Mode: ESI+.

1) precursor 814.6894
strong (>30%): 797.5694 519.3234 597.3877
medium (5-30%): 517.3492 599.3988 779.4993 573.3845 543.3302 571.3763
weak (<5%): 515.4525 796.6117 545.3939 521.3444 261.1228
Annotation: Ion formula probably C51H92NO6+. Some main peaks are unassigned, so the spectrum may be mixed. RT 25.5 min.

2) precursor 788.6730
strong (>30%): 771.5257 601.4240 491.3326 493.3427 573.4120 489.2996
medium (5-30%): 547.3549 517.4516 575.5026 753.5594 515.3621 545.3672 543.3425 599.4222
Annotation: Ion formula probably C49H90NO6+. Some main peaks are unassigned, so the spectrum may be mixed. RT 25.5 min.

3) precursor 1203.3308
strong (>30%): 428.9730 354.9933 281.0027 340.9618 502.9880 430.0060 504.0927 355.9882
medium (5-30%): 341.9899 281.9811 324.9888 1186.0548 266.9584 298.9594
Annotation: Reads as siloxane background ion. This scan alone may not settle the call. RT 25.6 min.

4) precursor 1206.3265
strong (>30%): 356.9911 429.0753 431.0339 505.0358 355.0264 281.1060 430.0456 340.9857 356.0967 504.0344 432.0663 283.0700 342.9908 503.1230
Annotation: Reads as siloxane background ion. This scan alone may not settle the call. RT 25.6 min.

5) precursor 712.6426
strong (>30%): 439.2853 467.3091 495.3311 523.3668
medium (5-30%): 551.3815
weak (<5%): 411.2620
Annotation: Ion formula probably C43H86NO6+. Some main peaks are unassigned, so the spectrum may be mixed. RT 25.7 min.

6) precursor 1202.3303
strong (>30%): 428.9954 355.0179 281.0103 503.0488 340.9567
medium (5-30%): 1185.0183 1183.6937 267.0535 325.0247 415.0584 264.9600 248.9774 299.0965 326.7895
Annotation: Reads as siloxane background ion. This scan alone may not settle the call. RT 25.8 min.

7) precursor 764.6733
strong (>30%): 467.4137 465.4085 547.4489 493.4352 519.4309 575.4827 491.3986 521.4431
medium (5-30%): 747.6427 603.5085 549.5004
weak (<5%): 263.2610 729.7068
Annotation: Composition C47H90NO6+; not identified further. RT 25.8 min.

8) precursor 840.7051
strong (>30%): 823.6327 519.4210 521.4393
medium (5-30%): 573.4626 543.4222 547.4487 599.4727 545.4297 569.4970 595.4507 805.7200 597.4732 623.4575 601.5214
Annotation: Ion formula probably C53H94NO6+. Some main peaks are unassigned, so the spectrum may be mixed. RT 25.8 min.

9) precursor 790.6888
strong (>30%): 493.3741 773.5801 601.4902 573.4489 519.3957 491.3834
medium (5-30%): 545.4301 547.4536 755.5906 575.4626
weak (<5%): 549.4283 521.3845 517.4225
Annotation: Ion formula probably C49H92NO6+. Some main peaks are unassigned, so the spectrum may be mixed. RT 25.8 min.

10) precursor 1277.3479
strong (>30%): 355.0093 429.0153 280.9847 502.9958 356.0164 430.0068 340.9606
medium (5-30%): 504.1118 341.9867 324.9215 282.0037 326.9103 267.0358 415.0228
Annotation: Reads as siloxane background ion. This scan alone may not settle the call. RT 25.9 min.

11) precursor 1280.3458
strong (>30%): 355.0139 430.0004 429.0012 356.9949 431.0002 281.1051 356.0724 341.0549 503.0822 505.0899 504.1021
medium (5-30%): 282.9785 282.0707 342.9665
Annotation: Reads as siloxane background ion. This scan alone may not settle the call. RT 25.9 min.

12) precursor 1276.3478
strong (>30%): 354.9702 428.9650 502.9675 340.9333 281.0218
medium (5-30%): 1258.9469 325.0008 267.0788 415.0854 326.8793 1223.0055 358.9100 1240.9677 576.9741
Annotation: Reads as siloxane background ion. This scan alone may not settle the call. RT 26.1 min.

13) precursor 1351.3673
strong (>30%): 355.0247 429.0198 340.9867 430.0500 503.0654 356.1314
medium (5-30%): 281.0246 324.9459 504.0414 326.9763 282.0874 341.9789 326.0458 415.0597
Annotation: Reads as siloxane background ion. This scan alone may not settle the call. RT 26.2 min.

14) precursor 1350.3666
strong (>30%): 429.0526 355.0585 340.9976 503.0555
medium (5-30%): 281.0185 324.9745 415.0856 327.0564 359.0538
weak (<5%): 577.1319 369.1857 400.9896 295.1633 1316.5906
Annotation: Reads as siloxane background ion. This scan alone may not settle the call. RT 26.2 min.

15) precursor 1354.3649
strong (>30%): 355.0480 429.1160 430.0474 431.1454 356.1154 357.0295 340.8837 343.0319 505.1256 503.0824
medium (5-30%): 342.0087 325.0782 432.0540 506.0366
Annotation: Reads as siloxane background ion. This scan alone may not settle the call. RT 26.2 min.

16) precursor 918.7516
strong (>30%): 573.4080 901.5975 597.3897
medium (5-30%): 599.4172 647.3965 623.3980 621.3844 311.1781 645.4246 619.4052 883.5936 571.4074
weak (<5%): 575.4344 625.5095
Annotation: Ion formula probably C59H100NO6+. Some main peaks are unassigned, so the spectrum may be mixed. RT 26.3 min.

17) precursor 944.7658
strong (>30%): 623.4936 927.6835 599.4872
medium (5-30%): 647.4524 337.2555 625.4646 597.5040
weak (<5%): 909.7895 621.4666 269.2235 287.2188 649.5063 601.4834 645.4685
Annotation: Ion formula probably C61H102NO6+. RT 26.3 min.

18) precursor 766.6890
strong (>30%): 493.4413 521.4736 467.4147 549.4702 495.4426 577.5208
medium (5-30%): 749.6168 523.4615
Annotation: Composition C47H92NO6+; not identified further. RT 26.3 min.

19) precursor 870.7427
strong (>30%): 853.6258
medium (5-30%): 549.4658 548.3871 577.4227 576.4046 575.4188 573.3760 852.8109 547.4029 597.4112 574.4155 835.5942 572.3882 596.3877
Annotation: Composition C55H98NO6+; not identified further. What was isolated is the M+2 isotope of that ion. RT 26.4 min.

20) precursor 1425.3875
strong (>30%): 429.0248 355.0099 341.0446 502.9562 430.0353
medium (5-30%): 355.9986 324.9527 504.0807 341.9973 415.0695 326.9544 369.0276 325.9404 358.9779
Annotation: Reads as siloxane background ion. This scan alone may not settle the call. RT 26.5 min.

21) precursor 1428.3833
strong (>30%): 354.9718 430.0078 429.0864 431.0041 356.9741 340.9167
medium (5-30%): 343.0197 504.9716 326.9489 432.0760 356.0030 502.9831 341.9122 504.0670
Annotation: Reads as siloxane background ion. This scan alone may not settle the call. RT 26.5 min.

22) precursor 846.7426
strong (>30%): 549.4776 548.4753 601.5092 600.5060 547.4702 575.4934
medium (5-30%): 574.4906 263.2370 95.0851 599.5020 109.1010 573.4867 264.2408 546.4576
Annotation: Composition C53H98NO6+; not identified further. What was isolated is the M+2 isotope of that ion. RT 26.5 min.

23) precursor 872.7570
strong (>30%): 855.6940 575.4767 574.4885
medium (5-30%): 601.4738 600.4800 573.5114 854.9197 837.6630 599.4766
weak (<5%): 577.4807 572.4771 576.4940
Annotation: Composition C55H100NO6+; not identified further. What was isolated is the M+2 isotope of that ion. RT 26.6 min.

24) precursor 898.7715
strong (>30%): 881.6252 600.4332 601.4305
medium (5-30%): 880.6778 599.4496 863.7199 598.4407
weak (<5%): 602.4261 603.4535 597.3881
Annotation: Ion formula probably C57H102NO6+. What was isolated is the M+2 isotope of that ion. RT 26.6 min.

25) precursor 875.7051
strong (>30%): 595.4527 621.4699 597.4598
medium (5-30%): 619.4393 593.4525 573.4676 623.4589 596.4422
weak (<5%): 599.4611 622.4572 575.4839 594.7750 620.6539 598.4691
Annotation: Composition C55H96NaO6+; not identified further. This scan alone may not settle the call. RT 26.6 min.

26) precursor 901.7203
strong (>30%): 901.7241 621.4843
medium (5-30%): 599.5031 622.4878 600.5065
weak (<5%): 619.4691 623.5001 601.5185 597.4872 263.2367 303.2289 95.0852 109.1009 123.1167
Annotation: Ion formula probably C57H98NaO6+. RT 26.6 min.
Fragment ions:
  901.7241 = precursor
  599.5031 = C39H67O4+
  303.2289 = C18H32NaO2+
  263.2367 = C18H31O+
  95.0852 = C7H11+

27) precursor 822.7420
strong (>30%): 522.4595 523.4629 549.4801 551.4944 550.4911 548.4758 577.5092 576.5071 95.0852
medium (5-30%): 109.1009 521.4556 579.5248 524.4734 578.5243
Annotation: Composition C51H98NO6+; not identified further. What was isolated is the M+2 isotope of that ion. RT 26.9 min.

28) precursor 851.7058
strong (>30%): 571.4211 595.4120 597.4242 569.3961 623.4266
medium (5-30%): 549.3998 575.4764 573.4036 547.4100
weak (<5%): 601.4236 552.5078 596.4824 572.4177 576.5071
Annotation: Composition C53H96NaO6+; not identified further. This scan alone may not settle the call. Some main peaks are unassigned, so the spectrum may be mixed. RT 27.0 min.

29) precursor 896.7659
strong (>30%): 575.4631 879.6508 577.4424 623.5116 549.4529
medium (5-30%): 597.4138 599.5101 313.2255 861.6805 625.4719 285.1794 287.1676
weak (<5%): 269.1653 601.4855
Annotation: Composition C57H102NO6+; not identified further. RT 27.0 min.

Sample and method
Instrument: LTQ Velos ETD
Study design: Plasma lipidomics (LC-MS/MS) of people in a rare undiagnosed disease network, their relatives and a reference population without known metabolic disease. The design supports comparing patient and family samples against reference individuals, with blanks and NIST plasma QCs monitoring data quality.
Run type: pooled QC
Method: LC-MS/MS lipidomics positive mode
Dataset: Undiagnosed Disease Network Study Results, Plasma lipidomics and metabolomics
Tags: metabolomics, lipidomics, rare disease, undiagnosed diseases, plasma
